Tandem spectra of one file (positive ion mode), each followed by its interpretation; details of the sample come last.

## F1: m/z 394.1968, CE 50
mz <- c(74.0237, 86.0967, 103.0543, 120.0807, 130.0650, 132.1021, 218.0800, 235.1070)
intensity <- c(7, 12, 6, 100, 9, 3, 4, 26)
ion <- c("C2H4NO2+", "C5H12N+", "C8H7+", "C8H10N+", "C9H8N+", NA, NA, "C12H15N2O3+")
-> Ion C19H28N3O6+, likely [M+H]+ of C19H27N3O6; structure open. Class: Polypeptides. Estimated probability 0.95. Retention time: 5.5 min.
Possible structures for C19H27N3O6 [M+H]+ (probability): Asp-Phe-Leu, CC(C)CC(NC(=O)C(Cc1ccccc1)NC(=O)C(N)CC(=O)O)C(=O)O 0.30; Asp-Phe-Ile, CCC(C)C(NC(=O)C(Cc1ccccc1)NC(=O)C(N)CC(=O)O)C(=O)O 0.18; not listed 0.52

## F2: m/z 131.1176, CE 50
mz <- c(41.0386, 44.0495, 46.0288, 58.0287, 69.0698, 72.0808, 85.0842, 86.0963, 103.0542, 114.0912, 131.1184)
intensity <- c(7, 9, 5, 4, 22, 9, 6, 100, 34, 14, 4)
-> Neutral losses: NH3 to 114.0912, CH3NO to 86.0963. By mass alone: 114.0912 C6H12NO+, 86.0963 C5H12N+, 72.0808 C4H10N+, 69.0698 C5H9+, 44.0495 C2H6N+, 41.0386 C3H5+. No confident formula. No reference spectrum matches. Retention time: 5.6 min.

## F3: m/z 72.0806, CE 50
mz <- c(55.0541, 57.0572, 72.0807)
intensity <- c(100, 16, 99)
ion <- c("C4H7+ (NH3 lost)", NA, "precursor")
-> Composition C4H10N+; not identified further. Estimated probability 1.00. Retention time: 5.6 min.

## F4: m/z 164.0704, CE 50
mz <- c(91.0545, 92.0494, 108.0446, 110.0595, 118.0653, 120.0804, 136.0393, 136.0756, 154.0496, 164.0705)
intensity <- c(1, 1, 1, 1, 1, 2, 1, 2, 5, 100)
ion <- c("C7H7+ (C2H3NO2 lost)", "C6H6N+ (C3H4O2 lost)", "C6H6NO+ (C3H4O lost)", "C6H8NO+ (C3H2O lost)", "C8H8N+ (CH2O2 lost)", "C8H10N+ (CO2 lost)", "C7H6NO2+ (C2H4 lost)", "C8H10NO+ (CO lost)", NA, "precursor")
-> Composition C9H10NO2+; not identified further. Class: Pyridines and derivatives. Estimated probability 1.00. Retention time: 5.5 min.
Possible structures for C9H9NO2 [M+H]+ (probability): 2-cyclopropylpyridine-4-carboxylic acid, O=C(O)c1ccnc(C2CC2)c1 0.19; not listed 0.81

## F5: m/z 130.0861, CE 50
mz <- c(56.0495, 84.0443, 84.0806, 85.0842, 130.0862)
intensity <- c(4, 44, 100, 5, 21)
ion <- c(NA, "C4H6NO+ (C2H6O lost)", "C5H10N+ (CH2O2 lost)", NA, "precursor")
-> [M+H]+ of C6H11NO2; best candidate, uncertain: Pipecolic acid, O=C(O)C1CCCCN1. Estimated probability 0.70. Retention time: 5.6 min.
Possible structures for C6H11NO2 [M+H]+ (probability): Pipecolic acid, O=C(O)C1CCCCN1 0.70; not listed 0.30

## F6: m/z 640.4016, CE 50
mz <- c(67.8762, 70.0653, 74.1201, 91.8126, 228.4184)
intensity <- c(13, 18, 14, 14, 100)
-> Composition C30H54N7O8+; not identified further. Another ion of the same compound would help confirm this. Much of the strong signal is not assigned to this ion. Retention time: 5.5 min.

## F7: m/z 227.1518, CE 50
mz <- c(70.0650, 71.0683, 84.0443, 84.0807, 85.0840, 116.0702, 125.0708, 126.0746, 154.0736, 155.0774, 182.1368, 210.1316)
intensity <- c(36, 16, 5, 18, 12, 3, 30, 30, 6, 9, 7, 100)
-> By mass alone: 125.0708 C6H9N2O+, 84.0807 C5H10N+, 70.0650 C4H8N+. No confident formula. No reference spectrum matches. The spectrum may be mixed. Retention time: 5.5 min.

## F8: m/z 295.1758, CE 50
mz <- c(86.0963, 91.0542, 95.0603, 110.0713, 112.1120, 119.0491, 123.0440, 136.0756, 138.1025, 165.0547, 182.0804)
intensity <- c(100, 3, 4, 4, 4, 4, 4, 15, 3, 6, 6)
ion <- c("C5H12N+", NA, NA, "C5H8N3+", NA, NA, NA, "C8H10NO+", NA, "C9H9O3+", "C9H12NO3+")
-> Ion formula probably C14H23N4O3+. Another ion of the same compound would help confirm this. Estimated probability 0.68. The spectrum may be mixed. Retention time: 5.5 min.

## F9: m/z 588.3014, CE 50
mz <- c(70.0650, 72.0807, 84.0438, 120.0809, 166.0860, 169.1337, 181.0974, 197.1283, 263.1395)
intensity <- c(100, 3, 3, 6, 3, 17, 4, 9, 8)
ion <- c("C4H8N+", NA, NA, "C8H10N+", NA, "C9H17N2O+", NA, "C10H17N2O2+", "C14H19N2O3+")
-> Tentatively CC(C)C(NC(=O)C1CCCN1)C(=O)NC(CCC(=O)O)C(=O)N1CCCC1C(=O)NC(Cc1ccccc1)C(=O)O or a related isomer (C29H41N5O8, [M+H]+). Estimated probability 0.52. Retention time: 5.6 min.
Possible structures for C29H41N5O8 [M+H]+ (probability): CC(C)C(NC(=O)C1CCCN1)C(=O)NC(CCC(=O)O)C(=O)N1CCCC1C(=O)NC(Cc1ccccc1)C(=O)O 0.39; CC(C)C(N)C(=O)N1CCCC1C(=O)NC(CCC(=O)O)C(=O)N1CCCC1C(=O)NC(Cc1ccccc1)C(=O)O (in silico) 0.06; not listed 0.55

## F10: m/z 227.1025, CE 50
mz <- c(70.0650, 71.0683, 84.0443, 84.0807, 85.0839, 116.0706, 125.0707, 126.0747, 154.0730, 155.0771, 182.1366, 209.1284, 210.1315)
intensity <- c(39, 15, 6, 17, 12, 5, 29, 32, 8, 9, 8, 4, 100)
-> Composition C10H15N2O4+; not identified further. This scan alone may not settle the call. The spectrum may be mixed. Retention time: 5.6 min.

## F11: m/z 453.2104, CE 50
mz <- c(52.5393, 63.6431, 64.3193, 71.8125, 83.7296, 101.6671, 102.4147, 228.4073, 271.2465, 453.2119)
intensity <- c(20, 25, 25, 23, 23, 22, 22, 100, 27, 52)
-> Composition C19H34KN4O6+; not identified further. Another ion of the same compound would help confirm this. Much of the strong signal is not assigned to this ion. Retention time: 5.5 min.

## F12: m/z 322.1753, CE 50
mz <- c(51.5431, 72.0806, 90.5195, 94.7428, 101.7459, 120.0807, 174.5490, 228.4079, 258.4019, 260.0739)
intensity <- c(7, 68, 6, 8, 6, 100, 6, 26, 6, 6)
ion <- c(NA, "C4H10N+", NA, NA, NA, "C8H10N+", NA, NA, NA, NA)
-> Composition C16H24N3O4+; not identified further. Estimated probability 0.90. Retention time: 5.6 min.

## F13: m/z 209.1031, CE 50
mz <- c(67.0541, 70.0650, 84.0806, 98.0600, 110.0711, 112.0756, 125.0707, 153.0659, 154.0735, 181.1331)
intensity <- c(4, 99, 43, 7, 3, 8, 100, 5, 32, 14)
ion <- c("C5H7+", "C4H8N+", "C5H10N+", "C5H8NO+", NA, "C6H10NO+ (C3H3N3O lost)", "C6H9N2O+ (C3H4N2O lost)", "C7H9N2O2+ (C2H4N2 lost)", "C7H10N2O2+•", NA)
-> Ion formula probably C9H13N4O2+. Estimated probability 0.65. The spectrum may be mixed. Retention time: 5.6 min.

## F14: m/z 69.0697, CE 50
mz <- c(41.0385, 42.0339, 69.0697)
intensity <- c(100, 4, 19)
ion <- c("C3H5+ (C2H4 lost)", NA, "precursor")
-> Composition C5H9+; not identified further. Estimated probability 0.95. Retention time: 5.6 min.

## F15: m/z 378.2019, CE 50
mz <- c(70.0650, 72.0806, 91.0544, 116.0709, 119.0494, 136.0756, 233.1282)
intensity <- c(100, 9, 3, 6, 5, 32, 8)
ion <- c("C4H8N+", "C4H10N+", NA, "C5H10NO2+", "C8H7O+", "C8H10NO+", "C13H17N2O2+")
-> Tentatively Pro-Tyr-Val, CC(C)C(NC(=O)C(Cc1ccc(O)cc1)NC(=O)C1CCCN1)C(=O)O or a related isomer (C19H27N3O5, [M+H]+). Estimated probability 0.52. Retention time: 5.5 min.
Possible structures for C19H27N3O5 [M+H]+ (probability): Pro-Tyr-Val, CC(C)C(NC(=O)C(Cc1ccc(O)cc1)NC(=O)C1CCCN1)C(=O)O 0.20; Val-Tyr-Pro, CC(C)C(N)C(=O)NC(Cc1ccc(O)cc1)C(=O)N1CCCC1C(=O)O 0.07; Tyr-Val-Pro, CC(C)C(NC(=O)C(N)Cc1ccc(O)cc1)C(=O)N1CCCC1C(=O)O 0.06; not listed 0.67

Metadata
Sample origin: Escherichia coli
MS platform: Thermo Orbitrap Exploris 240
Treatment: untreated growth control
Material: culture supernatant
Time: 4 h
Strain: clinical isolate
Project: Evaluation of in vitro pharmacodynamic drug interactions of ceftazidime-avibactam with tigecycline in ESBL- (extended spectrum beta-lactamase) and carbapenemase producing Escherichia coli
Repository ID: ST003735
